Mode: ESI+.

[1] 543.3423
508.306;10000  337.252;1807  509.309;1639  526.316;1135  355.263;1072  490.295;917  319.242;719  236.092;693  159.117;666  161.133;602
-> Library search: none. Formula candidates: C31H47N2O6+ (93% of fragment height). The first would be C31H43NO6 as [M+NH4]+. Under C31H47N2O6+: main product ions: 526.316 C31H44NO6+, 508.306 C31H42NO5+, 490.295 C31H40NO4+, 355.263 C24H35O2+, 337.252 C24H33O+, 319.242 C24H31+, 236.092 C12H14NO4+, 161.133 C12H17+, 159.117 C12H15+. Precursor loses NH3 to 526.316, H2O + NH3 to 508.306. Retention 332 s.

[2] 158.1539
158.154;10000[C9H20NO+ precursor]  102.091;4036[C5H12NO+ (loss of C4H8)]  90.977;2271  57.070;1028[C4H9+ (loss of C5H11NO)]  125.002;341  128.951;298  55.935;270  146.962;236  112.112;203[C7H14N+ (loss of C2H6O)]  97.008;202
-> C9H20NO+; most likely C9H19NO as [M+H]+. No structure assigned. Estimated probability 0.86. Retention 360 s.
Chance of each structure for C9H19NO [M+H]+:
- 3-methyl-N-(2-methylpropyl)butanamide, CC(C)CNC(=O)CC(C)C: 0.06
- N-(2-methylpropyl)pentanamide, CCCCC(=O)NCC(C)C: 0.06
- N,N-dibutylformamide, CCCCN(C=O)CCCC: 0.05
- something else: 0.83

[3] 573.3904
492.311;10000[C31H42NO4+ (loss of C2H11NO2)]  339.269;2783[C24H35O+]  493.314;2307  321.258;2025[C24H33+]  236.092;1798[C12H14NO4+]  510.321;1725[C31H44NO5+ (loss of C2H9NO)]  215.180;1158[C16H23+]  161.133;1038[C12H17+]  313.273;1037[C19H37O3+]  135.117;1019[C10H15+]
-> C33H53N2O6+; most likely C33H49NO6 as [M+NH4]+. No structure assigned. Class: Steroids and steroid derivatives. Estimated probability 0.74. Retention 354 s.

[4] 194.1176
194.118;10000[C11H16NO2+ precursor]  135.044;5625[C8H7O2+ (loss of C3H9N)]  58.066;1533[C3H8N+ (loss of C8H8O2)]  154.050;435  107.049;261[C7H7O+ (loss of C4H9NO)]  136.048;148  89.060;132
-> [M]+ of C11H16NO2; best candidate, uncertain: (4-carboxyphenyl)methyl-trimethylazanium, C[N+](C)(C)Cc1ccc(C(=O)O)cc1. Estimated probability 0.58. Retention 339 s.
Chance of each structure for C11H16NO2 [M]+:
- (4-carboxyphenyl)methyl-trimethylazanium, C[N+](C)(C)Cc1ccc(C(=O)O)cc1: 0.58
- (3-carboxyphenyl)methyl-trimethylazanium, C[N+](C)(C)Cc1cccc(C(=O)O)c1: 0.06
- something else: 0.36

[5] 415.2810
415.282;10000[C24H40NaO4+ precursor]  119.086;2195[C9H11+]  357.279;522[C24H37O2+ (loss of H3NaO2)]  81.070;222[C6H9+]  95.085;166[C7H11+]  135.117;140[C10H15+]  121.101;131[C9H13+]  120.089;119  135.081;114[C9H11O+]  107.085;110[C8H11+]
-> [M+Na]+ of C24H40O4; best candidate, uncertain: Deoxycholic acid, CC(CCC(=O)O)C1CCC2C3CCC4CC(O)CCC4(C)C3CC(O)C12C. Estimated probability 0.65. Retention 340 s.
Chance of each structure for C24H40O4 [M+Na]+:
- Deoxycholic acid, CC(CCC(=O)O)C1CCC2C3CCC4CC(O)CCC4(C)C3CC(O)C12C: 0.65
- something else: 0.35

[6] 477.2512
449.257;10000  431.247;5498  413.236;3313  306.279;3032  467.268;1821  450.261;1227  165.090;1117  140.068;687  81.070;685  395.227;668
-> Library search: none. Formula candidates: C25H38N2O5P+ (73% of fragment height). The first would be C25H37N2O5P as [M+H]+. Under C25H38N2O5P+: fragments: 449.257 C24H38N2O4P+, 431.247 C24H36N2O3P+, 165.090 C10H13O2+, 81.070 C6H9+. Precursor loses CO to 449.257, CH2O2 to 431.247, CH2O2 + H2O to 413.236. Retention 341 s.

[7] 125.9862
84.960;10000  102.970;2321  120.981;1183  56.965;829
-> Likely calcium adduct ion: CaC3H4NO2+. Estimated probability 0.65. Retention 362 s.

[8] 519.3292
519.329;10000[C28H48NaO7+ precursor]  261.146;2408[C14H22NaO3+]  297.166;933[C14H26NaO5+]  501.323;334  281.172;304[C14H26NaO4+]  253.140;282[C12H22NaO4+]  317.213;275[C20H29O3+]  437.765;257  137.061;255  249.183;230[C14H26NaO2+]
-> Ion formula probably C28H48NaO7+. Estimated probability 0.75. Retention 349 s.

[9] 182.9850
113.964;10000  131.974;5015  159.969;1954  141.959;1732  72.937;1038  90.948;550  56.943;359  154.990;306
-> Reads as inorganic or metal-containing ion. Estimated probability 0.80. Retention 371 s.

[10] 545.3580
492.311;10000[C31H42NO4+ (loss of 2 H2O + NH3)]  339.268;2747[C24H35O+]  236.092;2321[C12H14NO4+]  201.164;2198[C15H21+]  493.314;1680  175.148;1666[C13H19+]  510.321;1548[C31H44NO5+ (loss of H2O + NH3)]  321.257;1387[C24H33+]  215.180;1340[C16H23+]  161.133;1322[C12H17+]
-> Tentatively CC(CCC(=O)Nc1ccc(O)c(C(=O)O)c1)C1CCC2C3C(O)CC4CC(O)CCC4(C)C3CCC12C or a related isomer (C31H45NO6, [M+NH4]+). Class: Steroids and steroid derivatives. Estimated probability 0.51. Retention 350 s.
Chance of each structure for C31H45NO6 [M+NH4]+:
- CC(CCC(=O)Nc1ccc(O)c(C(=O)O)c1)C1CCC2C3C(O)CC4CC(O)CCC4(C)C3CCC12C: 0.27
- something else: 0.73

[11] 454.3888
383.331;10000[C27H43O+ (loss of H9NO3)]  401.342;8677[C27H45O2+ (loss of 2 H2O + NH3)]  81.070;3677[C6H9+]  95.085;2878[C7H11+]  161.132;2629[C12H17+]  135.117;2627[C10H15+]  109.101;2600[C8H13+]  384.334;2183  175.148;2119[C13H19+]  107.086;2061[C8H11+]
-> Likely 5beta-cholestane-3alpha,7alpha,12alpha,26-tetrol, CC(CO)CCCC(C)C1CCC2C3C(O)CC4CC(O)CCC4(C)C3CC(O)C12C or a close isomer (C27H48O4, [M+NH4]+). Class: Steroids and steroid derivatives. Estimated probability 0.85. Retention 344 s.
Chance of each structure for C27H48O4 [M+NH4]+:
- Cholestane-3,7,12,25-tetrol, CC(CCCC(C)(C)O)C1CCC2C3C(O)CC4CC(O)CCC4(C)C3CC(O)C12C: 0.11
- 5beta-cholestane-3alpha,7alpha,12alpha,26-tetrol, CC(CO)CCCC(C)C1CCC2C3C(O)CC4CC(O)CCC4(C)C3CC(O)C12C: 0.08
- 5beta-cholestane-3alpha,7alpha,12alpha,24-tetrol, CC(C)C(O)CCC(C)C1CCC2C3C(O)CC4CC(O)CCC4(C)C3CC(O)C12C: 0.05
- 5beta-Cholestane-3alpha,7alpha,12alpha,23-tetrol, CC(C)CC(O)CC(C)C1CCC2C3C(O)CC4CC(O)CCC4(C)C3CC(O)C12C: 0.03
- something else: 0.73

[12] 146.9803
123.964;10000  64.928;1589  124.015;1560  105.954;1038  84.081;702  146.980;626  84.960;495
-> Reads as inorganic or metal-containing ion. This scan alone may not settle the call. Estimated probability 0.78. Retention 361 s.

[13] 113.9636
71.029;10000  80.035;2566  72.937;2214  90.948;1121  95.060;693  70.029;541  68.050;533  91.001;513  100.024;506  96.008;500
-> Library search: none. No formula scored well. Retention 346 s.

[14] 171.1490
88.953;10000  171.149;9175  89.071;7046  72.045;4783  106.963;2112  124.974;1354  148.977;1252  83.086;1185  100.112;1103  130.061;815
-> C9H19N2O+; most likely C9H18N2O as [M+H]+. No structure assigned. Retention 360 s.

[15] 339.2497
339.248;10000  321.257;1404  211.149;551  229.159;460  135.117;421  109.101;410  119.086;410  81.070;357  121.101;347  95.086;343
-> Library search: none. No formula scored well. Low-mass fragments fit 135.117 C10H15+, 121.101 C9H13+, 119.086 C9H11+, 109.101 C8H13+, 95.086 C7H11+, 81.070 C6H9+. Retention 354 s.

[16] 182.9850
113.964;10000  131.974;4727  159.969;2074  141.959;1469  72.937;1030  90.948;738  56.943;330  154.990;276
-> Reads as inorganic or metal-containing ion. Estimated probability 0.80. Retention 340 s.

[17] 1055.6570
492.311;10000[C31H42NO4+]  339.269;2498[C24H35O+]  236.091;2042[C12H14NO4+]  201.164;1908[C15H21+]  175.148;1451[C13H19+]  161.133;1343[C12H17+]  510.321;1255[C31H44NO5+]  135.117;1141[C10H15+]  493.314;1139  215.180;1086[C16H23+]
-> Ion formula probably C62H91N2O12+. Class: Steroids and steroid derivatives. Estimated probability 0.86. Retention 351 s.
Chance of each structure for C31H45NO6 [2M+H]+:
- CC(CCC(=O)Nc1ccc(O)c(C(=O)O)c1)C1CCC2C3CCC4CC(O)CCC4(C)C3CC(O)C12C (in silico): 0.12
- CC(CCC(=O)Nc1ccc(O)c(C(=O)O)c1)C1CCC2C3C(O)CC4CC(O)CCC4(C)C3CCC12C: 0.06
- CC(CCC(=O)c1ccc(O)c(C(=O)O)c1N)C1CCC2C3C(O)CC4CC(O)CCC4(C)C3CCC12C: 0.04
- something else: 0.78

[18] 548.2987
548.298;10000[C31H43NNaO6+ precursor]  530.287;744[C31H41NNaO5+ (loss of H2O)]  180.102;707[C10H14NO2+]  303.170;192  259.123;142  89.060;140  133.101;116[C10H13+]  136.112;97[C9H14N+]  95.085;96[C7H11+]  297.350;91
-> Ion formula probably C31H43NNaO6+. This ion alone may not settle the call. Estimated probability 0.73. Retention 331 s.

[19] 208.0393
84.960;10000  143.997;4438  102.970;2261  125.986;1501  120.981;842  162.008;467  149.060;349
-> Likely calcium adduct ion: CaC7H10N3O2+. Estimated probability 0.80. Retention 367 s.

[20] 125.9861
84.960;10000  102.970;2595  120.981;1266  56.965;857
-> Likely calcium adduct ion: CaC3H4NO2+. Estimated probability 0.65. Retention 331 s.

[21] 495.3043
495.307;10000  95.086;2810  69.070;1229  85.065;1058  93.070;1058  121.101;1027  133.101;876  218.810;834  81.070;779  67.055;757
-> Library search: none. Formula candidates: C30H43N2O2S+ (74% of fragment height). Low-mass fragments fit 133.101 C10H13+, 121.101 C9H13+, 95.086 C7H11+, 93.070 C7H9+, 81.070 C6H9+, 69.070 C5H9+, 67.055 C5H7+. Retention 359 s.

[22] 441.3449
441.345;10000[C26H46N2NaO2+ precursor]  208.061;1504  107.085;369[C8H11+]  179.058;368  253.194;355  153.042;317  95.085;311[C7H11+]  180.065;299  159.117;276[C12H15+]  190.050;268
-> Ion formula probably C26H46N2NaO2+. This ion alone may not settle the call. Estimated probability 0.90. Retention 332 s.

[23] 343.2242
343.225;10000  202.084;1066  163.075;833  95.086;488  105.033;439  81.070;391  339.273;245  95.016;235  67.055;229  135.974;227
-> Ion formula probably C20H32NaO3+. This ion alone may not settle the call. Retention 367 s.

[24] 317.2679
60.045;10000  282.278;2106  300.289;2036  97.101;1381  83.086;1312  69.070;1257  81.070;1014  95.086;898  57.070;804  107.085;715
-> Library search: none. No formula scored well. Low-mass fragments fit 107.085 C8H11+, 97.101 C7H13+, 95.086 C7H11+, 83.086 C6H11+, 81.070 C6H9+, 69.070 C5H9+, 60.045 C2H6NO+, 57.070 C4H9+. Retention 339 s.

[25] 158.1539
158.154;10000[C9H20NO+ precursor]  102.091;3926[C5H12NO+ (loss of C4H8)]  90.977;1138  57.070;959[C4H9+ (loss of C5H11NO)]  125.003;415  55.935;365  128.950;345  112.112;249[C7H14N+ (loss of C2H6O)]  72.081;204[C4H10N+ (loss of C5H10O)]  97.008;182
-> C9H20NO+; most likely C9H19NO as [M+H]+. No structure assigned. This scan alone may not settle the call. Estimated probability 0.84. Retention 329 s.

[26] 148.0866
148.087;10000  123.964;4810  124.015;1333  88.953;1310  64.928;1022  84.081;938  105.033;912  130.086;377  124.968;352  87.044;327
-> Ion formula probably C8H10N3+. This scan alone may not settle the call. Retention 334 s.

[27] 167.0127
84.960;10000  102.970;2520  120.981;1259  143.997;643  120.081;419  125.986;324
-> Reads as inorganic or metal-containing ion. Estimated probability 0.80. Retention 358 s.

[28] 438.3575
367.300;10000[C26H39O+ (loss of H9NO3)]  401.342;4180  385.311;4001[C26H41O2+ (loss of 2 H2O + NH3)]  402.345;3130  95.086;2522[C7H11+]  81.070;2308[C6H9+]  109.101;2086[C8H13+]  135.117;1813[C10H15+]  121.101;1646[C9H13+]  161.133;1605[C12H17+]
-> C26H48NO4+; most likely C26H44O4 as [M+NH4]+. No structure assigned. Class: Steroids and steroid derivatives. Estimated probability 0.84. Retention 343 s.
Chance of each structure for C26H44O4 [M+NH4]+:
- CCC(=O)CCC(C)C1CCC2C3C(O)CC4CC(O)CCC4(C)C3CC(O)C12C: 0.05
- CC(=O)CCCC(C)C1CCC2C3C(O)CC4CC(O)CCC4(C)C3CC(O)C12C (in silico): 0.03
- CC(C=O)CC(C)C1CCC2C3C(O)C(C)C4CC(O)CCC4(C)C3CC(O)C12C: 0.03
- something else: 0.89

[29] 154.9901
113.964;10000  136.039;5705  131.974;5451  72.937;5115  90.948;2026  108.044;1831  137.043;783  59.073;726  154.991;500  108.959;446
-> Reads as inorganic or metal-containing ion. Estimated probability 0.80. Retention 345 s.

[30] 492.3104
201.164;10000[C15H21+]  492.311;9199[C31H42NO4+ precursor]  236.092;8726[C12H14NO4+]  339.268;7827[C24H35O+ (loss of C7H7NO3)]  215.179;7056[C16H23+]  175.148;5947[C13H19+]  161.132;5024[C12H17+]  147.117;4683[C11H15+]  121.101;4678[C9H13+]  107.085;4600[C8H11+]
-> C31H42NO4+; most likely C31H45NO6 as [M+H-2H2O]+. No structure assigned. Class: Steroids and steroid derivatives. Estimated probability 0.86. Retention 349 s.
Chance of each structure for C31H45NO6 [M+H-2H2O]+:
- CC(CCC(=O)Nc1ccc(O)c(C(=O)O)c1)C1CCC2C3CCC4CC(O)CCC4(C)C3CC(O)C12C (in silico): 0.12
- CC(CCC(=O)Nc1ccc(O)c(C(=O)O)c1)C1CCC2C3C(O)CC4CC(O)CCC4(C)C3CCC12C: 0.05
- something else: 0.83

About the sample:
Species: Homo sapiens
MS platform: Q Exactive
Preparation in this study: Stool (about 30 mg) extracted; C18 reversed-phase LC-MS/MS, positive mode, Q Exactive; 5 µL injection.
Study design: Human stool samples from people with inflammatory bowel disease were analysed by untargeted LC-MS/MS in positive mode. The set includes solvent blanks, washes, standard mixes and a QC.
Material: feces
Method: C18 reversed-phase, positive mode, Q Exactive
Clinical group: inflammatory bowel disease
Title: SEED - Hyperbaric
MassIVE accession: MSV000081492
